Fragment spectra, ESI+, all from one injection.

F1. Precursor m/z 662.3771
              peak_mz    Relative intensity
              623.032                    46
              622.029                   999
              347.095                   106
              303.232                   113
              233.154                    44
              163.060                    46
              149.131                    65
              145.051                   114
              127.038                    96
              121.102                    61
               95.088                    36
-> Ion formula probably C32H56NO13+. Some main peaks are unassigned, so the spectrum may be mixed. RT 333 s.

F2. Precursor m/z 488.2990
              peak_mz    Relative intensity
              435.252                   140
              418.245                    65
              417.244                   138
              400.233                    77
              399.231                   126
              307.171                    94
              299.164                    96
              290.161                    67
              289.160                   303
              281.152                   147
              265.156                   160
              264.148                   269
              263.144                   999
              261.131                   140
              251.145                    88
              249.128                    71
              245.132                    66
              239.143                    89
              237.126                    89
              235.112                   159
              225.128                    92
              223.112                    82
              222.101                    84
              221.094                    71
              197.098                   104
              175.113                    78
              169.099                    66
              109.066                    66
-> Small ions: 109.066 C7H9O+. No confident formula. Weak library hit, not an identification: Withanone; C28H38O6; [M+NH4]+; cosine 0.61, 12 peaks. RT 340 s.

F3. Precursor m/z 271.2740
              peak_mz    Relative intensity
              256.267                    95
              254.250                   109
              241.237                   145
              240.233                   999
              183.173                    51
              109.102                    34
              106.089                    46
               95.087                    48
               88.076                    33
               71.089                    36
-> [M+H]+ of C16H34N2O; a weak lead is N-[3-(methylamino)propyl]dodecanamide, CCCCCCCCCCCC(=O)NCCCNC or something close to it. Confidence 0.65. RT 344 s.
Peaks: 254.250 C16H32NO+ (NH3 lost) | 240.233 C15H30NO+ (CH5N lost)
Possible structures for C16H34N2O [M+H]+ (probability): N-[3-(methylamino)propyl]dodecanamide, CCCCCCCCCCCC(=O)NCCCNC, p=65% | something else, p=35%

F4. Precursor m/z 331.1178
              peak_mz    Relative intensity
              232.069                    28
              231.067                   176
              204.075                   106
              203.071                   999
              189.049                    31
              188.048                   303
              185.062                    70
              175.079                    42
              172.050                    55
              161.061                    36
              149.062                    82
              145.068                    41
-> Tentatively COc1cc(OC)c2c(c1)OC(c1ccc3c(c1)OCO3)C(O)C2 (C18H18O6, [M+H]+). A better scan would help confirm this. Confidence 0.55. RT 366 s.
Peaks: 231.067 C13H11O4+ (C5H8O2 lost) | 203.071 C12H11O3+ (C6H8O3 lost) | 188.048 C11H8O3+•
Possible structures for C18H18O6 [M+H]+ (probability): COc1cc(OC)c2c(c1)OC(c1ccc3c(c1)OCO3)C(O)C2, p=55% | COc1cc(O)c(CC2OC2c2ccc3c(c2)OCO3)c(OC)c1, p=3% | something else, p=42%

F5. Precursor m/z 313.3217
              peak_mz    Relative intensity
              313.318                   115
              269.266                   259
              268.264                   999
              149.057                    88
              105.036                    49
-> Likely N-[3-(dimethylamino)propyl]tetradecanamide, CCCCCCCCCCCCCC(=O)NCCCN(C)C or a close isomer (C19H40N2O, [M+H]+). Class: Fatty Acyls. Confidence 0.81. RT 390 s.
Peaks: 268.264 C17H34NO+ (C2H7N lost)
Possible structures for C19H40N2O [M+H]+ (probability): N-[3-(dimethylamino)propyl]tetradecanamide, CCCCCCCCCCCCCC(=O)NCCCN(C)C, p=81% | something else, p=19%

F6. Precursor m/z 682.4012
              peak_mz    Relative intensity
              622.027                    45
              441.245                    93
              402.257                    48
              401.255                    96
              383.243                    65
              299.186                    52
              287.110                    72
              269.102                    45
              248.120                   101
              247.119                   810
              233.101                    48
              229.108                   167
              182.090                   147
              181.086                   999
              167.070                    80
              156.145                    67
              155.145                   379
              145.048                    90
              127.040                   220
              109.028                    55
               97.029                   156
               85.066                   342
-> Small ions: 127.040 C6H7O3+, 85.066 C5H9O+. No confident formula. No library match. RT 439 s.

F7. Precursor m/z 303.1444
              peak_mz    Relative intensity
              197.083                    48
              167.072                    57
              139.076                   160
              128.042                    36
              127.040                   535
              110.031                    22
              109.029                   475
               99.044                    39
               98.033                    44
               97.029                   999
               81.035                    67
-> Ion formula probably C14H23O7+. Confidence 0.77. RT 466 s.
Peaks: 197.083 C10H13O4+ (C4H10O3 lost) | 167.072 C9H11O3+ (C5H12O4 lost) | 139.076 C8H11O2+ (C6H12O5 lost) | 127.040 C6H7O3+ (C8H16O4 lost) | 109.029 C6H5O2+ (C8H18O5 lost) | 97.029 C5H5O2+

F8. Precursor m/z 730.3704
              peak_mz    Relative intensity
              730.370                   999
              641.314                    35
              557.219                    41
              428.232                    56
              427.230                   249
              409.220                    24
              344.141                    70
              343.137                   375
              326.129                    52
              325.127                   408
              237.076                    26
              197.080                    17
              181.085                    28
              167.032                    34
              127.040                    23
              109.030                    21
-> Small ions: 127.040 C6H7O3+, 109.030 C6H5O2+. No confident formula. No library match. RT 467 s.

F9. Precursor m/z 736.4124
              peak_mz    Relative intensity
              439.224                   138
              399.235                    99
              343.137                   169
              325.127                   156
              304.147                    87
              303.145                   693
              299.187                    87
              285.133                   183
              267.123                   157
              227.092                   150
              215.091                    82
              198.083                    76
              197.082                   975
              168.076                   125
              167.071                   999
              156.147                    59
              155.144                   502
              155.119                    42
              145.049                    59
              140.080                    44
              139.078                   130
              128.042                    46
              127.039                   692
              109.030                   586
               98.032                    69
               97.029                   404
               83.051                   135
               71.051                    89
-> Small ions: 155.144 C10H19O+, 109.030 C6H5O2+, 97.029 C5H5O2+. No confident formula. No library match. RT 470 s.

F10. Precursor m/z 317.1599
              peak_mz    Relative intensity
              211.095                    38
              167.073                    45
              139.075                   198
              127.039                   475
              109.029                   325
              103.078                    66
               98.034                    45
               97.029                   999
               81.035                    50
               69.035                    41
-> Ion formula probably C15H25O7+. Confidence 0.86. RT 480 s.
Peaks: 127.039 C6H7O3+ (C9H18O4 lost) | 109.029 C6H5O2+ | 97.029 C5H5O2+

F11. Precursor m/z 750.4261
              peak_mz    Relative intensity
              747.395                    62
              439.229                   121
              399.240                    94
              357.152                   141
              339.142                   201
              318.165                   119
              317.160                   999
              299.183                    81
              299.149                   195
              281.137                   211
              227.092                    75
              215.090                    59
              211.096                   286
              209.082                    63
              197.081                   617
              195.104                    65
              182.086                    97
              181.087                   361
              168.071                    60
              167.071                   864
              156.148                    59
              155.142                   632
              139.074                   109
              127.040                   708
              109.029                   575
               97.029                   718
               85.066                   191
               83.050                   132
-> Small ions: 127.040 C6H7O3+, 109.029 C6H5O2+, 83.050 C5H7O+. No confident formula. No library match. RT 484 s.

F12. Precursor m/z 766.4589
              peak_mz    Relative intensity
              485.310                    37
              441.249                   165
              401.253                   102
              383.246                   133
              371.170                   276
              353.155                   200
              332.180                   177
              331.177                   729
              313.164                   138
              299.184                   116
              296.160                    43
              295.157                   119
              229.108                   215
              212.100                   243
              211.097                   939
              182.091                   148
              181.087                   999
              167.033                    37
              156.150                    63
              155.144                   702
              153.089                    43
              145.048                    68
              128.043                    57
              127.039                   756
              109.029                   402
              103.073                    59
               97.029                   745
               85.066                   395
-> Small ions: 155.144 C10H19O+, 127.039 C6H7O3+, 97.029 C5H5O2+, 85.066 C5H9O+. No confident formula. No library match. RT 512 s.

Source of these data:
Source given for the study: food metagenome
MS platform: maXis
Sample: material: food; method: C18 reverse phase, positive ESI, maXis Impact HD; extract: ethanol-water
Title: GFOP - Food - Plate1-26;28
MassIVE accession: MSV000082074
